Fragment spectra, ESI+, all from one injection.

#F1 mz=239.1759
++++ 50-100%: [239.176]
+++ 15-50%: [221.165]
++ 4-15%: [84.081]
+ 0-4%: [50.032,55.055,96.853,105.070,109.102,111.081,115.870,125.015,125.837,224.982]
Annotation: Best ion formula, uncertain: C13H23N2O2+. A better scan would help confirm this. Eluted at 2.8 min.
Peak assignments: 239.176 = C13H23N2O2+ precursor; 221.165 = C13H21N2O+; 111.081 = C7H11O+; 109.102 = C8H13+; 105.070 = C8H9+; 84.081 = C5H10N+; 55.055 = C4H7+

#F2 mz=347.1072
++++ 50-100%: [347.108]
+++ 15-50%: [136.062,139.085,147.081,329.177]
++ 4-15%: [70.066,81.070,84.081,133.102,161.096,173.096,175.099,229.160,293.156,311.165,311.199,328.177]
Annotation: Small ions: 84.081 C5H10N+, 81.070 C6H9+, 70.066 C4H8N+. No confident formula. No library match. Eluted at 3.0 min.

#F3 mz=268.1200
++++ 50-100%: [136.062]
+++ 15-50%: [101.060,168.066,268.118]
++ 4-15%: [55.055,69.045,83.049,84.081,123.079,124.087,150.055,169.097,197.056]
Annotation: Small ions: 136.062 C5H6N5+, 124.087 C6H10N3+, 101.060 C5H9O2+, 84.081 C5H10N+, 83.049 C5H7O+, 55.055 C4H7+. No confident formula. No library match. Eluted at 0.5 min.

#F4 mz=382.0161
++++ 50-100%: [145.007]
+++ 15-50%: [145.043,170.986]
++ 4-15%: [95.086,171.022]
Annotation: [M+H]+ of C14H11N3O6S2; a weak lead is 5'-Carboxy meloxicam, CN1C(C(=O)Nc2ncc(C(=O)O)s2)=C(O)c2ccccc2S1(=O)=O or something close to it. Eluted at 4.8 min.
Peak assignments: 170.986 = C5H3N2O3S+; 145.007 = C4H5N2O2S+
Candidates for C14H11N3O6S2 [M+H]+, with the chance of each: 5'-Carboxy meloxicam, CN1C(C(=O)Nc2ncc(C(=O)O)s2)=C(O)c2ccccc2S1(=O)=O, p=0.45; other, p=0.55

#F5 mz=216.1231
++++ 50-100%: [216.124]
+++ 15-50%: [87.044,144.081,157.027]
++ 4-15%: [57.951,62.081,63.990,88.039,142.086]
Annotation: Best ion formula, uncertain: C10H18NO4+. Eluted at 1.7 min.
Peak assignments: 216.124 = C10H18NO4+ precursor; 144.081 = C10H10N+; 142.086 = C7H12NO2+; 88.039 = C3H6NO2+; 87.044 = C4H7O2+
Candidates for C10H19NO5 [M+H-H2O]+, with the chance of each: Hopantenic acid, CC(C)(CO)C(O)C(=O)NCCCC(=O)O, p=0.30; other, p=0.70

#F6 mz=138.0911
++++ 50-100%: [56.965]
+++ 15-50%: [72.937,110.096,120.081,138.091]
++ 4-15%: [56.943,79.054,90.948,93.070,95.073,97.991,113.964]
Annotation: The ion is C8H12NO+. Some main peaks are unassigned, so the spectrum may be mixed. Eluted at 5.2 min.

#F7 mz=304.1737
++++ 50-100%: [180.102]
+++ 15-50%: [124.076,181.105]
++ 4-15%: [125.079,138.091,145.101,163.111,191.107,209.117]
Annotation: Small ions: 145.101 C11H13+, 124.076 C7H10NO+. No confident formula. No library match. Eluted at 3.2 min.

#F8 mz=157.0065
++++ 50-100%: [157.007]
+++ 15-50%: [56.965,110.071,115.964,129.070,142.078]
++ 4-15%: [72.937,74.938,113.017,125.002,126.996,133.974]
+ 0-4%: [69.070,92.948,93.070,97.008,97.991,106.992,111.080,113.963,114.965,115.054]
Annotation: Mass differences fit CH2O to 126.996, CO2 to 113.017. No confident formula. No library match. Eluted at 4.0 min.

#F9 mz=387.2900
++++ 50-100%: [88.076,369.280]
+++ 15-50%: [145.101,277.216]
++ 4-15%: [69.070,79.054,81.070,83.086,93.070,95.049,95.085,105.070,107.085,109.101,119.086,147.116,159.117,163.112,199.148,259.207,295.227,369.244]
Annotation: The ion is C25H39O3+. Eluted at 4.6 min.

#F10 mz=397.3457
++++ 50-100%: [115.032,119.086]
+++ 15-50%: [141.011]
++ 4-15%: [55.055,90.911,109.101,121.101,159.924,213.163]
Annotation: The ion is C28H45O+. A better scan would help confirm this. Some main peaks are unassigned, so the spectrum may be mixed. Eluted at 5.5 min.

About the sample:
Organism: Mus musculus
Instrument: Q Exactive
Strain: C57BL/6N
Material: stool
Sleep: sleep deprivation
Extract: methanol-water (1:1)
Method: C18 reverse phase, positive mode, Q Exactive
Treatment: BBS (control)
Time: surgery
Latitude and longitude as deposited: 42.06 N, 87.67 W
Data set: ONR Primary - Stool
